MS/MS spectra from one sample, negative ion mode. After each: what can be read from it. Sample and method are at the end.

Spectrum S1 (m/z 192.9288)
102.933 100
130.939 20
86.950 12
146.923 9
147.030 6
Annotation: Reads as inorganic or metal-containing ion. (p = 0.80). Eluted at 9.2 min. Energy setting: 35.

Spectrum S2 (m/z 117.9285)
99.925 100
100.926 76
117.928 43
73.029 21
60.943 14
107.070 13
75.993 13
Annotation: Reads as inorganic or metal-containing ion. (p = 0.80). Eluted at 9.2 min. Energy setting: 35.

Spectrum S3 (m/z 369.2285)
369.228 100 precursor
59.014 41 C2H3O2-
145.051 32 C6H9O4-
73.029 25 C3H5O2-
187.149 21 C14H19- (loss of C6H14O6)
73.036 20
204.874 20
112.008 18
Annotation: Best ion formula, uncertain: C20H33O6-. (p = 0.74). Eluted at 9.2 min. Energy setting: 35.

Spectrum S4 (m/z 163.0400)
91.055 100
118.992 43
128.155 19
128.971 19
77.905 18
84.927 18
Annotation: [M-H]- of C9H8O3; best candidate, uncertain: Phenylpyruvic acid, O=C(O)C(=O)Cc1ccccc1. Much of the strong signal is not assigned to this ion. Eluted at 9.2 min. Energy setting: 35.

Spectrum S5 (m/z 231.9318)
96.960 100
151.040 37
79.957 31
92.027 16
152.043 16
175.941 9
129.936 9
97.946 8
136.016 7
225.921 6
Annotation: Reads as inorganic or metal-containing ion. This scan alone may not settle the call. (p = 0.78). Eluted at 9.2 min. Energy setting: 35.

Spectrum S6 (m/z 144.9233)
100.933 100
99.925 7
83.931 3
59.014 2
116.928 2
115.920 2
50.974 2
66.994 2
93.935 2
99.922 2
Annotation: Reads as inorganic or metal-containing ion. (p = 0.80). Eluted at 9.2 min. Energy setting: 35.

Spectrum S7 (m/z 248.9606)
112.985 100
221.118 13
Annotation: Probably not a sample metabolite as such: salt cluster ion, C4H2O6F3Na2-. This scan alone may not settle the call. (p = 0.95). Eluted at 9.2 min. Energy setting: 35.

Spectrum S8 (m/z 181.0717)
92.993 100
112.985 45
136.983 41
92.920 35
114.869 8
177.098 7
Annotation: Best ion formula, uncertain: C6H13O6-. Much of the strong signal is not assigned to this ion. Eluted at 9.2 min. Energy setting: 35.

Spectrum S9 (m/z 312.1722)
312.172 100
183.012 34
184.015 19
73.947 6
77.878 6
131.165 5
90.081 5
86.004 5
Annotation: Ion formula C17H27O3S-; adduct and structure open. What was isolated is the M+1 isotope of that ion. Eluted at 9.2 min. Energy setting: 35.

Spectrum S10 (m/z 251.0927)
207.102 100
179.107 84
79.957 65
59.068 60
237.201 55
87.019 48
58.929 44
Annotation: Ion formula C13H15O5-; adduct and structure open. Much of the strong signal is not assigned to this ion. Eluted at 9.2 min. Energy setting: 35.

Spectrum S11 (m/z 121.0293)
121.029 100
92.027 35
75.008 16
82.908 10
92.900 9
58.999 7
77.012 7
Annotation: Ion formula C7H5O2-; adduct and structure open. This scan alone may not settle the call. Eluted at 9.2 min. Energy setting: 35.

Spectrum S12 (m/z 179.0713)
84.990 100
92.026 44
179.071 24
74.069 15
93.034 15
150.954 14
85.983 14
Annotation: Likely formula C10H12O3 ([M-H]-, ion C10H11O3-). Much of the strong signal is not assigned to this ion. The spectrum may be mixed. Eluted at 9.2 min. Energy setting: 35.

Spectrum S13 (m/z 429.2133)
247.170 100 C16H23O2- (loss of C5H10O7)
291.160 66 C17H23O4- (loss of C4H10O5)
99.008 62 C4H3O3-
190.100 53 C12H14O2-•
149.985 10
149.978 7
149.963 6
149.970 6
150.000 6
150.016 5
149.993 4
415.465 4
259.972 4
136.163 4
122.927 4
Annotation: Best ion formula, uncertain: C21H33O9-. (p = 0.83). Eluted at 9.2 min. Energy setting: 35.

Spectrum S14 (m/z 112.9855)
68.995 100 CF3- (loss of CO2)
84.990 4 CF3O- (loss of CO)
99.006 2
112.985 2 precursor
60.073 1
Annotation: [M-H]- of C2HF3O2, probably Trifluoroacetic acid, O=C(O)C(F)(F)F. (p = 0.81). Eluted at 9.2 min. Energy setting: 35.
Structure candidates for C2HF3O2 [M-H]-, most likely first: Trifluoroacetic acid, O=C(O)C(F)(F)F 81%; something else 19%

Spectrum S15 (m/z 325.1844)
325.184 100 precursor
183.012 56 C8H7O3S- (loss of C10H22)
184.020 6 C8H8O3S-•
171.102 3 C9H15O3- (loss of C9H14S)
197.027 3 C9H9O3S- (loss of C9H20)
298.370 2
75.946 2
80.059 2
267.935 2
309.851 2
Annotation: [M-H]- of C18H30O3S; a weak lead is 4-dodecan-6-ylbenzenesulfonic acid, CCCCCCC(CCCCC)c1ccc(S(=O)(=O)O)cc1 or something close to it. Class: Benzene and substituted derivatives. (p = 0.51). Eluted at 9.2 min. Energy setting: 35.
Structure candidates for C18H30O3S [M-H]-, most likely first: 4-dodecan-3-ylbenzenesulfonic acid, CCCCCCCCCC(CC)c1ccc(S(=O)(=O)O)cc1 30%; 4-dodecan-2-ylbenzenesulfonic acid, CCCCCCCCCCC(C)c1ccc(S(=O)(=O)O)cc1 9%; 4-dodecan-6-ylbenzenesulfonic acid, CCCCCCC(CCCCC)c1ccc(S(=O)(=O)O)cc1 3%; 4-(4,6,8-trimethylnonan-3-yl)benzenesulfonic acid, CCC(c1ccc(S(=O)(=O)O)cc1)C(C)CC(C)CC(C)C 3%; something else 55%

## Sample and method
Organism: Homo sapiens
Instrument: Thermo Fusion Tribrid Orbitrap
This injection: clinical group: non-IBD control; treatment: none (non-IBD control); material: colon biopsy; factor: Control; chromatography: Reversed phase; ACQUITY UPLC CSH C18 (100 x 1 mm, 1.7 um)
Project: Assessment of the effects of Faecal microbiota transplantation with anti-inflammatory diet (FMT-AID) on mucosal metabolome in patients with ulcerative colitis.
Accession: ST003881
